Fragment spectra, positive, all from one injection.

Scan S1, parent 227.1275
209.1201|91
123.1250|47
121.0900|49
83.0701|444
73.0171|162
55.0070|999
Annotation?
Best ion formula, uncertain: C12H19O4+. A better scan would help confirm this. Much of the strong signal is not assigned to this ion. It comes off at 3.2 min.

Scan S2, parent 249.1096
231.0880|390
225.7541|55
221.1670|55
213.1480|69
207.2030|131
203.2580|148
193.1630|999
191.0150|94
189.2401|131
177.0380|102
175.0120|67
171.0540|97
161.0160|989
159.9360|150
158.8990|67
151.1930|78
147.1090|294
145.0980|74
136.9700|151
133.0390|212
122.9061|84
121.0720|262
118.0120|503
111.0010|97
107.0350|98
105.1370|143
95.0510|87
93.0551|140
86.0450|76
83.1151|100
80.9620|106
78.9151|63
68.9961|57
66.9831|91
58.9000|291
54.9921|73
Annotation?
Best ion formula, uncertain: C12H18NaO4+. A better scan would help confirm this. Much of the strong signal is not assigned to this ion. It comes off at 3.2 min.

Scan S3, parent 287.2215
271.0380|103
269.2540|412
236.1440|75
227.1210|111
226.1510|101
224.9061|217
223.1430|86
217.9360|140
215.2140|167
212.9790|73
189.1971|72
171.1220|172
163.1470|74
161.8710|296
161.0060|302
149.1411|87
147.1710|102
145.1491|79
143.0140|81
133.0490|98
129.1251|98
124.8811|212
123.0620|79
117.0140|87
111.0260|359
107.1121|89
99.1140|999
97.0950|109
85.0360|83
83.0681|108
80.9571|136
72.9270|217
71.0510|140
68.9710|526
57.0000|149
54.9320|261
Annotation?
Best ion formula, uncertain: C16H31O4+. Much of the strong signal is not assigned to this ion. It comes off at 3.2 min.

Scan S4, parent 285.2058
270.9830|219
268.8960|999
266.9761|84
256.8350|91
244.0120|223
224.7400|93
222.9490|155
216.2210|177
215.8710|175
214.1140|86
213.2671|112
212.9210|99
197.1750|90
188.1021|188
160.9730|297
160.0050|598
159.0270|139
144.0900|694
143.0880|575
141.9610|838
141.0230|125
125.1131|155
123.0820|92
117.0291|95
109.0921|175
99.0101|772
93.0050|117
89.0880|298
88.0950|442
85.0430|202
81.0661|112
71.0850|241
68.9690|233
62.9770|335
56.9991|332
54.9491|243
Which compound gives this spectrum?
No formula scored well. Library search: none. It comes off at 3.2 min.

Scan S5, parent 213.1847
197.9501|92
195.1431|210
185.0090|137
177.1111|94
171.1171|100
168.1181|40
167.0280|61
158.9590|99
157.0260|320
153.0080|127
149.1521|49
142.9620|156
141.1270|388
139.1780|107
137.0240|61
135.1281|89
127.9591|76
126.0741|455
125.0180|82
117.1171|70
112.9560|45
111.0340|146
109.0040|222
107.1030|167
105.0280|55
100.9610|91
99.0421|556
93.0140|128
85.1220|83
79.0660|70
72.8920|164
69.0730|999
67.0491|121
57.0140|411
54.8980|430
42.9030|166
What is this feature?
Best ion formula, uncertain: C13H25O2+. Much of the strong signal is not assigned to this ion. It comes off at 3.2 min.

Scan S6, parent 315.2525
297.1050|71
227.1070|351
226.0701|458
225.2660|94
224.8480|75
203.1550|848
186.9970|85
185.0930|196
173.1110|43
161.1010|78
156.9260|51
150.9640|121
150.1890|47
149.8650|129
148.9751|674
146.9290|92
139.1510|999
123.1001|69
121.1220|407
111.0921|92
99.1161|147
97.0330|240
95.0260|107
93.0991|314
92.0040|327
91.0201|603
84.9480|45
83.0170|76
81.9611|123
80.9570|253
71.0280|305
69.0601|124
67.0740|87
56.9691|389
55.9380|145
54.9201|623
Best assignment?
Best ion formula, uncertain: C18H35O4+. A better scan would help confirm this. Much of the strong signal is not assigned to this ion. It comes off at 3.2 min.

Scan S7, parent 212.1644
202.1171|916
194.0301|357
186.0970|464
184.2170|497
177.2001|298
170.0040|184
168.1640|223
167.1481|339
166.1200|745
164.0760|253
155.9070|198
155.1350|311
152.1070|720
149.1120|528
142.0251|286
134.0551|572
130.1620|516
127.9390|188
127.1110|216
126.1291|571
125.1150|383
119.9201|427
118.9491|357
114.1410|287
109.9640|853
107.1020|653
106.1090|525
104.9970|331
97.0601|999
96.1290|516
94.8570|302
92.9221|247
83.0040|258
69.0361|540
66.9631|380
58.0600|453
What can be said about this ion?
Best ion formula, uncertain: C12H22NO2+. It comes off at 3.1 min.

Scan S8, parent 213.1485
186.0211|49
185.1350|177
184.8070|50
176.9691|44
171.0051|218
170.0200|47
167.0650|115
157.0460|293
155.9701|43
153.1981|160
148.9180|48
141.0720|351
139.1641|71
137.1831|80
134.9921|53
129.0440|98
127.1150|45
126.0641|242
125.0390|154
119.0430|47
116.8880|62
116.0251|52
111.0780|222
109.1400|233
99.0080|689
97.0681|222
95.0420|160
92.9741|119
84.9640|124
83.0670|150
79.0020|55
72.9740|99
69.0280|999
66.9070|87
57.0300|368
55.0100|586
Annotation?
Best ion formula, uncertain: C12H21O3+. Much of the strong signal is not assigned to this ion. It comes off at 3.1 min.

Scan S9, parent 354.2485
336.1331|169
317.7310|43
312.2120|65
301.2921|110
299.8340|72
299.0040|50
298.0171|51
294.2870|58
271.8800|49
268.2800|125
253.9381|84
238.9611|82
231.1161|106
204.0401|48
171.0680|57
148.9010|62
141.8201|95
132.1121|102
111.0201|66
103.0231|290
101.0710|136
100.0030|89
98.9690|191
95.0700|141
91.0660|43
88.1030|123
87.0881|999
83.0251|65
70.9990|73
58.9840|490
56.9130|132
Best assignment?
No formula scored well. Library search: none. It comes off at 3.2 min.

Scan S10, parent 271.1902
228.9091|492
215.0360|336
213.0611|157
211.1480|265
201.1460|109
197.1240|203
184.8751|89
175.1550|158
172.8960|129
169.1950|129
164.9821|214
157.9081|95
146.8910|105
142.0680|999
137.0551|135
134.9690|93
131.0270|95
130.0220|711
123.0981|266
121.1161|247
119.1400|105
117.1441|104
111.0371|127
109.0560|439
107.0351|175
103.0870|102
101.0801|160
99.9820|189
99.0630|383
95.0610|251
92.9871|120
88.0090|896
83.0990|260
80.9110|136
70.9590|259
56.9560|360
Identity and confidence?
No formula scored well. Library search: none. It comes off at 3.2 min.

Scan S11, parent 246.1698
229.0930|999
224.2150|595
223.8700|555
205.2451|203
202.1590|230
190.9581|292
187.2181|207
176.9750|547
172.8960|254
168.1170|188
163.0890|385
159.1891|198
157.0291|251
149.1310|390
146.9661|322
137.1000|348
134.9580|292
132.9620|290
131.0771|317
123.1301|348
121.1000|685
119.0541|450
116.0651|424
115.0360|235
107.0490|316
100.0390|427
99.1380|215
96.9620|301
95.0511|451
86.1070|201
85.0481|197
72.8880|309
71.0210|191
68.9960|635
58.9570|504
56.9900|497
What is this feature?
Best ion formula, uncertain: C12H24NO4+. Much of the strong signal is not assigned to this ion. It comes off at 3.1 min.

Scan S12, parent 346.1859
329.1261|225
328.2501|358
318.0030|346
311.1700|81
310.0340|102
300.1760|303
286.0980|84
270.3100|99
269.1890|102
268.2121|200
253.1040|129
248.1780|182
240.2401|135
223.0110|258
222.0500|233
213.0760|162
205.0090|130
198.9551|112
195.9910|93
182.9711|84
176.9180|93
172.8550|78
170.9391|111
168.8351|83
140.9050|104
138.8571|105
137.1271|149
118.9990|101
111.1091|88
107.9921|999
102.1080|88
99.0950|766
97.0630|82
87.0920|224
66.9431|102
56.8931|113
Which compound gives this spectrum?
Best ion formula, uncertain: C16H28NO7+. It comes off at 3.1 min.

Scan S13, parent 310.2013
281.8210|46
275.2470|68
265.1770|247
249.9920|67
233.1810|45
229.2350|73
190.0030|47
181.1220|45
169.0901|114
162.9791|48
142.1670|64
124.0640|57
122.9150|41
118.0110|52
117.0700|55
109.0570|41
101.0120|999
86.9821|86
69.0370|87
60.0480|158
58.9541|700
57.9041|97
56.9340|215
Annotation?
Best ion formula, uncertain: C17H28NO4+. It comes off at 3.1 min.

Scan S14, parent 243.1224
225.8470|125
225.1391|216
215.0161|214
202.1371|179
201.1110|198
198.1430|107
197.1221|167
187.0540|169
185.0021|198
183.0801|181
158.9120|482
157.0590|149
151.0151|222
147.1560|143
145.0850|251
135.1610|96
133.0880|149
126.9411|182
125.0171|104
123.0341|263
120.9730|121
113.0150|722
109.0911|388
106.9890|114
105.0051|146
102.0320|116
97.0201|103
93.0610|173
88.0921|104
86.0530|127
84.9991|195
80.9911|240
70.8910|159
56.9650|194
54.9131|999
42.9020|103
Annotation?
Losses from the precursor: C2H2O to 201.1110. No formula scored well. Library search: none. It comes off at 3.1 min.

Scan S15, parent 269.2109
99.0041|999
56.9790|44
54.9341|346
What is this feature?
Composition C16H29O3+; not identified further. A better scan would help confirm this. Much of the strong signal is not assigned to this ion. It comes off at 3.2 min.

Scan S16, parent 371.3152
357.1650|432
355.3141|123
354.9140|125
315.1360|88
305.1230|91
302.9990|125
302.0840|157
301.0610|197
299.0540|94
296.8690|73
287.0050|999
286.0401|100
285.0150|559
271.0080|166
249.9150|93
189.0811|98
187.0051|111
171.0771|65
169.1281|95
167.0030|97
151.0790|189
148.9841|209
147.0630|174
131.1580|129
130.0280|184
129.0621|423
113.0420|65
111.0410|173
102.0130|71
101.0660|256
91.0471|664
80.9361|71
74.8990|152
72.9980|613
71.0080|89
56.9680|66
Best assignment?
Best ion formula, uncertain: C22H43O4+. A better scan would help confirm this. Much of the strong signal is not assigned to this ion. It comes off at 3.2 min.

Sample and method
Organism or sample type: Homo sapiens
MS platform: Orbitrap Eclipse
Study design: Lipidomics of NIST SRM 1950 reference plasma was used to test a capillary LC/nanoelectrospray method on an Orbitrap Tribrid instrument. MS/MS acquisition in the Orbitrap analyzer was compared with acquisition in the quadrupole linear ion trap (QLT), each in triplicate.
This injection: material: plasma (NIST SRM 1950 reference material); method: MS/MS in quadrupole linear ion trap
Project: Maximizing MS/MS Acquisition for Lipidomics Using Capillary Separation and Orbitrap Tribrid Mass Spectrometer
